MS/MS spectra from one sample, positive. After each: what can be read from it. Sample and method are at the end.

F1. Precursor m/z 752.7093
95.0853,65(C7H11+) 107.0852,32(C8H11+)
109.1010,35(C8H13+) 119.0851,44(C9H11+)
121.1006,40(C9H13+) 133.1008,32(C10H13+)
203.1790,39(C15H23+) 229.1797,37(C13H25O3+)
257.2097,37(C15H29O3+) 294.3132,40
361.2723,100(C23H37O3+) 389.3040,89(C25H41O3+)
392.2912,44 479.4792,61(C32H63O2+)
Annotation: Tentative composition C47H94NO5+. RT = 4107 s

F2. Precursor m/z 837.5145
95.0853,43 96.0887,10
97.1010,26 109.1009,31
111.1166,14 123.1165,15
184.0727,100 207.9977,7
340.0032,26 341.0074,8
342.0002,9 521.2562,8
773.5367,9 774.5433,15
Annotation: Small ions: 123.1165 C9H15+, 111.1166 C8H15+, 109.1009 C8H13+, 97.1010 C7H13+, 95.0853 C7H11+. No formula scored well. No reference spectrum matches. RT = 4126 s

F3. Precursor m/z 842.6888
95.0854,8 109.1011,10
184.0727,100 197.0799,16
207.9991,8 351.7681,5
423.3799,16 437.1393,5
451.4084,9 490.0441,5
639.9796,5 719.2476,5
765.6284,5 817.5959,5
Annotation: Small ions: 109.1011 C8H13+, 95.0854 C7H11+. No formula scored well. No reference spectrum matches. RT = 4060 s

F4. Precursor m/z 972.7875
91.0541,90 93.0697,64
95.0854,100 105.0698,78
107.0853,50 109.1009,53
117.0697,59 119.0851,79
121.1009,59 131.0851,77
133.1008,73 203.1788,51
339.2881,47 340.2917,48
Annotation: Small ions: 133.1008 C10H13+, 131.0851 C10H11+, 121.1009 C9H13+, 119.0851 C9H11+, 117.0697 C9H9+, 109.1009 C8H13+, 107.0853 C8H11+, 105.0698 C8H9+, 95.0854 C7H11+, 93.0697 C7H9+, 91.0541 C7H7+. Often a marker: 91.0541 (benzyl or tropylium); isomers are possible. No formula scored well. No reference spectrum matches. RT = 4171 s

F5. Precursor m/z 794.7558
108.9367,4 177.0675,4
184.0723,21(C9H12O4+•) 228.2405,4
252.2668,8(C17H34N+) 264.2677,100(C18H34N+)
265.2691,6 282.2772,11(C18H36NO+)
411.9565,4 450.8703,4
499.7049,5 564.7429,4
626.7002,4 726.0597,4
Annotation: Tentative composition C50H100NO5+. A better scan would help confirm this. RT = 4147 s

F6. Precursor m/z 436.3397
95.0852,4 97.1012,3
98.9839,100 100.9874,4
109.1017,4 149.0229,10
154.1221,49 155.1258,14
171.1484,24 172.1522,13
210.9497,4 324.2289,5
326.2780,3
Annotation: Tentative composition C26H46NO4+. A better scan would help confirm this. Some main peaks are unassigned, so the spectrum may be mixed. RT = 4089 s

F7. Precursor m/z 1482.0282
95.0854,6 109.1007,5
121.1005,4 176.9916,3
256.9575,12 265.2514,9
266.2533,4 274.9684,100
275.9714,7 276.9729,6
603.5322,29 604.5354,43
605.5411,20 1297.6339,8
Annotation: Tentative composition C81H150NaO17P2+. Likely class: Glycerophospholipids. The selected precursor is its M+2 isotope peak. RT = 4075 s

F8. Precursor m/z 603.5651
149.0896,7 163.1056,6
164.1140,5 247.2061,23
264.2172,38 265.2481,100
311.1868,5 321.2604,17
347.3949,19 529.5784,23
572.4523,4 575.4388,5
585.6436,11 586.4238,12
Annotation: Tentative composition C38H76NaO3+. This ion alone may not settle the call. RT = 4149 s

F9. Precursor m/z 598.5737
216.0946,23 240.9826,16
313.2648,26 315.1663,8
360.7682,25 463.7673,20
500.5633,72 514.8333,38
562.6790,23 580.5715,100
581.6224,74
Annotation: Tentative composition C37H76NO4+. RT = 4080 s

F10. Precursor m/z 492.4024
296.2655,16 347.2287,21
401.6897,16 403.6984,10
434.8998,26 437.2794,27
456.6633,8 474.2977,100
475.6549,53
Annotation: Tentative composition C30H54NO4+. A better scan would help confirm this. Some main peaks are unassigned, so the spectrum may be mixed. RT = 4087 s

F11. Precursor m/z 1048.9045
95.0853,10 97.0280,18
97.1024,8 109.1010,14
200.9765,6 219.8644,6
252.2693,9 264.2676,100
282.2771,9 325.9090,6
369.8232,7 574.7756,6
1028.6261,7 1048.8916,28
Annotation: Small ions: 109.1010 C8H13+, 95.0853 C7H11+. No formula scored well. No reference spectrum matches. RT = 4156 s

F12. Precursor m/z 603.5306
135.0693,7 149.0910,6
165.1028,5 247.1138,14
264.2248,4 265.1951,100(C20H25+)
266.2563,10 321.2310,13
511.4756,3 529.5876,15
530.5108,7 547.6422,3
584.7499,4 585.7052,6
Annotation: Ion C39H71O4+, likely [M+H-H2O]+ of C39H72O5; structure open. Likely class: Glycerolipids. A better scan would help confirm this. RT = 4083 s

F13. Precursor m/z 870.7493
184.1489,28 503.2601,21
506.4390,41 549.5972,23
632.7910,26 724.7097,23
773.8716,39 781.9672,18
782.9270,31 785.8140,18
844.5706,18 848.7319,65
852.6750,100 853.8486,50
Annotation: Tentative composition C55H100NO6+. RT = 4190 s

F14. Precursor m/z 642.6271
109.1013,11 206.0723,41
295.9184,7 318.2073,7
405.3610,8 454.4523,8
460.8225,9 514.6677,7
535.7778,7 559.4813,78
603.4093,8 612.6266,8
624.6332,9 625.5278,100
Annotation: Tentative composition C40H82NO4+. The selected precursor is its M+2 isotope peak. RT = 4178 s

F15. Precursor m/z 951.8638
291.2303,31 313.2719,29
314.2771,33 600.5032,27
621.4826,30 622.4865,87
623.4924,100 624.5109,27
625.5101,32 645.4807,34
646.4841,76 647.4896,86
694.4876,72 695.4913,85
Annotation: No formula scored well. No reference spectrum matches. RT = 4168 s

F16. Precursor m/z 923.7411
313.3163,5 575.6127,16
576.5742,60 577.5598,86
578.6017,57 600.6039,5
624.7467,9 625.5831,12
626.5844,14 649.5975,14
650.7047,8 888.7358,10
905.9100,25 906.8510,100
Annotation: Tentative composition C57H104KO6+. A better scan would help confirm this. RT = 4178 s

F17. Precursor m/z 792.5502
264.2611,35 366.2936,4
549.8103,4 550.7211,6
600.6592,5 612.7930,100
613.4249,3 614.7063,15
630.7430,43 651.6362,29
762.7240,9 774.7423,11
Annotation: The ion is C45H79NO8P+. A better scan would help confirm this. Some main peaks are unassigned, so the spectrum may be mixed. RT = 4082 s

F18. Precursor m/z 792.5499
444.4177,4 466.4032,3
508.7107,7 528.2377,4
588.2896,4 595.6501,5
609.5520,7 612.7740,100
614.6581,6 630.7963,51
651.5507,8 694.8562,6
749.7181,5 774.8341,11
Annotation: The ion is C45H79NO8P+. A better scan would help confirm this. RT = 4156 s

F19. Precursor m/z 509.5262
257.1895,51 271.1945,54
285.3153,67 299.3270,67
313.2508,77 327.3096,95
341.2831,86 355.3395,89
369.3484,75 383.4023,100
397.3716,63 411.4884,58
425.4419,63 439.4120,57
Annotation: Tentative composition C34H69O2+. A better scan would help confirm this. Some main peaks are unassigned, so the spectrum may be mixed. RT = 4142 s

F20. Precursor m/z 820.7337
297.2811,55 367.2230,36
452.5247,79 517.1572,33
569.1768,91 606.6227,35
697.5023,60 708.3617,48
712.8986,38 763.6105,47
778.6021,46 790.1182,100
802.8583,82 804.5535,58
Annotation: The ion is C51H98NO6+. A better scan would help confirm this. RT = 4198 s

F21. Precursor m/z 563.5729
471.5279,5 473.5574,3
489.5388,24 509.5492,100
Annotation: Tentative composition C38H75O2+. This ion alone may not settle the call. RT = 4141 s

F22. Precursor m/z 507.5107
95.0853,21(C7H11+) 97.1008,19(C7H13+)
109.1009,16(C8H13+) 111.1166,12(C8H15+)
121.1008,6(C9H13+) 123.1163,11(C9H15+)
135.1163,7(C10H15+) 137.1320,7(C10H17+)
139.1111,5(C9H15O+) 149.1319,7(C11H17+)
153.1268,6(C10H17O+) 243.0161,6
453.4648,43(C30H61O2+) 507.5117,100(precursor)
Annotation: Tentative composition C34H67O2+. RT = 4138 s

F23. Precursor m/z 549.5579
95.0854,19(C7H11+) 97.1010,15(C7H13+)
109.1009,13(C8H13+) 111.1166,9(C8H15+)
123.1165,9(C9H15+) 125.1321,4(C9H17+)
135.1164,5(C10H15+) 137.1320,5(C10H17+)
139.1113,5(C9H15O+) 149.1322,5(C11H17+)
153.1270,5(C10H17O+) 475.4868,4(C33H63O+)
495.5123,45(C33H67O2+) 549.5590,100(precursor)
Annotation: Tentative composition C37H73O2+. This ion alone may not settle the call. RT = 4105 s

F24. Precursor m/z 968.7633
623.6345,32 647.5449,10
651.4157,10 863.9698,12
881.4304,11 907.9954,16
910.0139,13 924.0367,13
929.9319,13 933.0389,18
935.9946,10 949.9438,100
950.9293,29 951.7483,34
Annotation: Tentative composition C63H102NO6+. RT = 4124 s

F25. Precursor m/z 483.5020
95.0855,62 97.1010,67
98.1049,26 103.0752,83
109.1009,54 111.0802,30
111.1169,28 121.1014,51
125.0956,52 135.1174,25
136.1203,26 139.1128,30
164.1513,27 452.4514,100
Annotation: Tentative composition C32H68P+. RT = 4066 s

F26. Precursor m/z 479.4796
95.0854,29(C7H11+) 97.1009,29(C7H13+)
109.1010,30(C8H13+) 111.1167,19(C8H15+)
121.1013,7(C9H13+) 123.1166,19(C9H15+)
125.1325,7(C9H17+) 135.1164,9(C10H15+)
137.1319,9(C10H17+) 139.1113,7(C9H15O+)
149.1326,7(C11H17+) 151.1476,6(C11H19+)
425.4346,52(C28H57O2+) 479.4806,100(precursor)
Annotation: Tentative composition C32H63O2+. RT = 4187 s

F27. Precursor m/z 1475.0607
95.0852,8(C7H11+) 119.8330,6
219.2805,6 256.9559,11(C4H4NO10P+•)
274.9686,100 278.9377,11(C3H4O13P+)
385.1370,7(C11H31O10P2+) 395.3921,6
576.5101,11 765.8418,9
1119.8827,6 1158.5643,8
1259.1550,6 1298.3962,13
Annotation: Tentative composition C81H154NO17P2+. RT = 4150 s

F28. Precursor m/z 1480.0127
95.0853,6(C7H11+) 109.1009,4
121.1005,4 135.1163,4
256.9576,10(C3H8NaO8P2+) 265.2517,10(C18H33O+)
274.9683,100(C3H10NaO9P2+) 601.5159,4
602.5183,5 603.5325,65
604.5359,6 877.4908,3
Annotation: Ion C81H150NaO17P2+, likely [M+Na]+ of C81H150O17P2; structure open. Likely class: Glycerophospholipids. RT = 4111 s

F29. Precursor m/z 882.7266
95.0852,10(C7H11+) 109.1011,7(C8H13+)
127.8506,6 149.1308,10
163.1487,6 184.0717,13(C9H12O4+•)
197.0802,100(C10H13O4+) 278.9422,11
323.2614,6 340.0012,16
341.2667,9(C20H37O4+) 413.3293,7
468.1973,6 479.4792,21(C32H63O2+)
Annotation: Tentatively Ubiquinol, COc1c(O)c(C)c(CC=C(C)CCC=C(C)CCC=C(C)CCC=C(C)CCC=C(C)CCC=C(C)CCC=C(C)CCC=C(C)CCC=C(C)CCC=C(C)C)c(O)c1OC or a related isomer (C59H92O4, [M+NH4]+). A better scan would help confirm this. RT = 4063 s.
Structure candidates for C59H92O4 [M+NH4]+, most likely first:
  0.26 Ubiquinol, COc1c(O)c(C)c(CC=C(C)CCC=C(C)CCC=C(C)CCC=C(C)CCC=C(C)CCC=C(C)CCC=C(C)CCC=C(C)CCC=C(C)CCC=C(C)C)c(O)c1OC
  0.74 other

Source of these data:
Species: Mus musculus
Instrument: LTQ Orbitrap Velos
Treatment: wild-type West Nile virus
Extract: MPLEx chloroform/methanol, lipid phase
Strain: C57BL/6J
Time: 6 days
Material: brain cortex
Method: LC-MS/MS lipidomics, positive mode, C18 150 mm
Data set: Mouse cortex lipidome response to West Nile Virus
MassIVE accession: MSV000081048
